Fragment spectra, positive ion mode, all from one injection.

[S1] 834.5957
146.9816: 364 [C2H5NaO4P+], 184.0731: 51, 629.5495: 204 [C41H73O4+], 651.5309: 999
775.5231: 534 [C43H77NaO8P+ loss of C3H9N], 834.5978: 328 [precursor]
Assignment: Tentative composition C46H86NNaO8P+. RT 1294 s.

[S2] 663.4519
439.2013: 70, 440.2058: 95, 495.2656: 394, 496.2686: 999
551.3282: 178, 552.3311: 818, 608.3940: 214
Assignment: Likely Tris(2,4-di-tert-butylphenyl)phosphate, CC(C)(C)c1ccc(OP(=O)(Oc2ccc(C(C)(C)C)cc2C(C)(C)C)Oc2ccc(C(C)(C)C)cc2C(C)(C)C)c(C(C)(C)C)c1 (C42H63O4P, [M+H]+). RT 1280 s.

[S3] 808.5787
146.9816: 580 [C2H5NaO4P+], 184.0729: 56, 603.5332: 307, 625.5150: 999
749.5079: 635 [C41H75NaO8P+ loss of C3H9N], 808.5820: 407 [precursor]
Assignment: Tentative composition C44H84NNaO8P+. Likely class: Glycerophospholipids. RT 1261 s.

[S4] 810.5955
146.9816: 723 [C2H5NaO4P+], 184.0731: 202, 467.2525: 35, 605.5494: 375 [C39H73O4+]
626.5743: 77, 627.5306: 999 [C39H72NaO4+ loss of C5H14NO4P], 750.5688: 92, 751.5229: 698 [C41H77NaO8P+ loss of C3H9N]
810.5974: 483 [precursor]
Assignment: Tentative composition C44H86NNaO8P+. This scan alone may not settle the call. RT 1332 s.

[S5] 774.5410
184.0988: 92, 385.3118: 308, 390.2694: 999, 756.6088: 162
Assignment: Tentative composition C45H77NO7P+. This scan alone may not settle the call. RT 1194 s.

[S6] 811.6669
184.0834: 999 [C8H12N2O3+•], 751.7202: 196, 752.7178: 86, 793.7870: 228
Assignment: Probably SM 42:3;O2, C47H91N2O6P, as [M+H]+. This scan alone may not settle the call. RT 1349 s.

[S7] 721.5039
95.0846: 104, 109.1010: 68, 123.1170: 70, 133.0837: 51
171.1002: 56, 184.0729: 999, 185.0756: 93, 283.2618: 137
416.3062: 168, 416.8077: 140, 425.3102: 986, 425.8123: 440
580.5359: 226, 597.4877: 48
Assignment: By mass alone: 123.1170 C9H15+, 109.1010 C8H13+. RT 1344 s.

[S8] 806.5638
146.9817: 506 [C2H5NaO4P+], 184.0732: 76, 465.2375: 33, 601.5183: 271 [C39H69O4+]
623.5005: 999, 747.4925: 568 [C41H73NaO8P+ loss of C3H9N], 806.5667: 341 [precursor]
Assignment: Probably PC 36:3, C44H82NO8P, as [M+Na]+. RT 1160 s.

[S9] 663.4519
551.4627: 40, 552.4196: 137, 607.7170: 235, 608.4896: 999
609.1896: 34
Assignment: Ion formula C42H64O4P+; adduct and structure open. This scan alone may not settle the call. Much of the strong signal is not assigned to this ion. RT 1281 s.

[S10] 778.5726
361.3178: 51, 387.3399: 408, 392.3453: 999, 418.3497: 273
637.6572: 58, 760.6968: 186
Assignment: Ion formula C45H81NO7P+; adduct and structure open. This scan alone may not settle the call. RT 1319 s.

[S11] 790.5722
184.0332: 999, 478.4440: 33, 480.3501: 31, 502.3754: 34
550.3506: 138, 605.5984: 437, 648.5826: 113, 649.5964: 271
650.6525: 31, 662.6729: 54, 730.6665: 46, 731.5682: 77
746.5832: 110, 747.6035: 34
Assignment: Tentative composition C46H81NO7P+. This scan alone may not settle the call. Much of the strong signal is not assigned to this ion. RT 1161 s.

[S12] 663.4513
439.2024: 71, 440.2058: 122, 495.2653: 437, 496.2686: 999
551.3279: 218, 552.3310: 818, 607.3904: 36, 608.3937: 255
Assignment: Likely Tris(2,4-di-tert-butylphenyl)phosphate, CC(C)(C)c1ccc(OP(=O)(Oc2ccc(C(C)(C)C)cc2C(C)(C)C)Oc2ccc(C(C)(C)C)cc2C(C)(C)C)c(C(C)(C)C)c1 (C42H63O4P, [M+H]+). RT 1271 s.

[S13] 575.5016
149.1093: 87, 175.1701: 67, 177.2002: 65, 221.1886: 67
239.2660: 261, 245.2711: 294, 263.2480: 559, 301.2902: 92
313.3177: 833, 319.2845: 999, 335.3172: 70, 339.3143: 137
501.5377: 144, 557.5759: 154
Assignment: Tentative composition C37H67O4+. This scan alone may not settle the call. RT 1347 s.

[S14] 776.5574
184.0750: 48 [C12H10NO+], 385.3120: 324, 392.3138: 999 [C24H42NO3+], 635.6475: 43
733.6394: 51, 758.6842: 155
Assignment: Ion formula C45H79NO7P+; adduct and structure open. This scan alone may not settle the call. RT 1301 s.

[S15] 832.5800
146.9816: 401 [C2H5NaO4P+], 341.3045: 73 [C21H41O3+], 489.2364: 41 [C25H39NaO6P+], 627.5339: 150 [C41H71O4+]
649.5156: 999, 773.5079: 168 [C43H75NaO8P+ loss of C3H9N], 832.5817: 45 [precursor]
Assignment: A weak lead: PC 38:4, C46H84NO8P, [M+Na]+. RT 1252 s.

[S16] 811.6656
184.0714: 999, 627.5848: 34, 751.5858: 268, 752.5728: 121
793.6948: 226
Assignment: Tentative composition C47H92N2O6P+. RT 1332 s.

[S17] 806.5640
146.9817: 529 [C2H5NaO4P+], 184.0731: 58, 601.5182: 285 [C39H69O4+], 623.5004: 999
747.4923: 578 [C41H73NaO8P+ loss of C3H9N], 806.5663: 357 [precursor]
Assignment: Tentative composition C44H82NNaO8P+. Likely class: Glycerophospholipids. RT 1152 s.

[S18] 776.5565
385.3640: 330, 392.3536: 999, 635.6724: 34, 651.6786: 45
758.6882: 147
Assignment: Ion formula C45H79NO7P+; adduct and structure open. This scan alone may not settle the call. RT 1292 s.

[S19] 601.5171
95.0852: 259 [C7H11+], 97.1008: 87 [C7H13+], 107.0853: 58 [C8H11+], 109.1010: 191 [C8H13+]
121.1011: 140 [C9H13+], 123.1167: 116 [C9H15+], 135.1167: 138 [C10H15+], 137.1324: 63 [C10H17+]
149.1324: 89 [C11H17+], 263.2367: 157 [C18H31O+], 265.2523: 92 [C18H33O+], 527.4822: 86 [C36H63O2+ loss of C3H6O2]
545.4926: 138 [C36H65O3+ loss of C3H4O], 601.5184: 999 [precursor]
Assignment: Tentative composition C39H69O4+. RT 1351 s.

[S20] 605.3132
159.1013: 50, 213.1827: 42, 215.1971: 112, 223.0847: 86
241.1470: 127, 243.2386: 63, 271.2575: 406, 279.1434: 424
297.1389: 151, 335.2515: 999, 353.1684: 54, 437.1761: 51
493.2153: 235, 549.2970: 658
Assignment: Ion formula C33H51O6P2+; adduct and structure open. This scan alone may not settle the call. RT 1224 s.

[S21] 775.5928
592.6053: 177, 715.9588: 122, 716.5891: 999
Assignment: Tentative composition C42H84N2O8P+. This scan alone may not settle the call. RT 1166 s.

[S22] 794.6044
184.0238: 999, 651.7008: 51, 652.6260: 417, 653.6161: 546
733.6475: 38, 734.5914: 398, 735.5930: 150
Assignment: Tentative composition C46H85NO7P+. RT 1250 s.

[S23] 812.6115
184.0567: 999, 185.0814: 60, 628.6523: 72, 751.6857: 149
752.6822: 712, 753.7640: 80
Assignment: Tentative composition C46H87NO8P+. This scan alone may not settle the call. RT 1260 s.

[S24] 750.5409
361.3759: 245, 364.3213: 667 [C23H42NO2+], 387.3755: 316, 390.3049: 999
609.5831: 69, 732.6421: 253
Assignment: Ion formula C43H77NO7P+; adduct and structure open. Likely class: Glycerophospholipids. This scan alone may not settle the call. RT 1220 s.

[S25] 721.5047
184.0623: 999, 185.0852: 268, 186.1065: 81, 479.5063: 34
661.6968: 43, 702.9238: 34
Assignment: Tentative composition C38H73O12+. This scan alone may not settle the call. Much of the strong signal is not assigned to this ion. RT 1280 s.

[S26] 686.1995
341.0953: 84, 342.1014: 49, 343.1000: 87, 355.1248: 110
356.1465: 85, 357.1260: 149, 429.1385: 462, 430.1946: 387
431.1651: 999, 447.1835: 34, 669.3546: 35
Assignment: Reads as siloxane background ion. This scan alone may not settle the call. RT 1308 s.

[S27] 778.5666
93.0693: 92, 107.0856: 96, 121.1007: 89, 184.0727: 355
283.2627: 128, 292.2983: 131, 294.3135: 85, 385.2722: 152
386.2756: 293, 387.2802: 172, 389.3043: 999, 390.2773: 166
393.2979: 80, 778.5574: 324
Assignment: By mass alone: 121.1007 C9H13+, 107.0856 C8H11+, 93.0693 C7H9+. RT 1298 s.

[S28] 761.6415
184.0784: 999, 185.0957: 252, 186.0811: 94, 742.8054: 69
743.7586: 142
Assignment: Tentative composition C43H88N2O6P+. The selected precursor is its M+2 isotope peak. RT 1325 s.

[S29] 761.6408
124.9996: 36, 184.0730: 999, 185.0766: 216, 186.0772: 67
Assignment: Probably SM 38:1;O2, C43H87N2O6P, as [M+H]+. The selected precursor is its M+2 isotope peak. RT 1334 s.

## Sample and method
Acquired on: LTQ Velos ETD
Study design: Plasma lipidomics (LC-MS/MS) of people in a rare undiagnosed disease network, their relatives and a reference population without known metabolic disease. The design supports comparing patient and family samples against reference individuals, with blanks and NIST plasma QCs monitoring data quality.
Method: LC-MS/MS lipidomics positive mode
Run type: pooled QC
Project: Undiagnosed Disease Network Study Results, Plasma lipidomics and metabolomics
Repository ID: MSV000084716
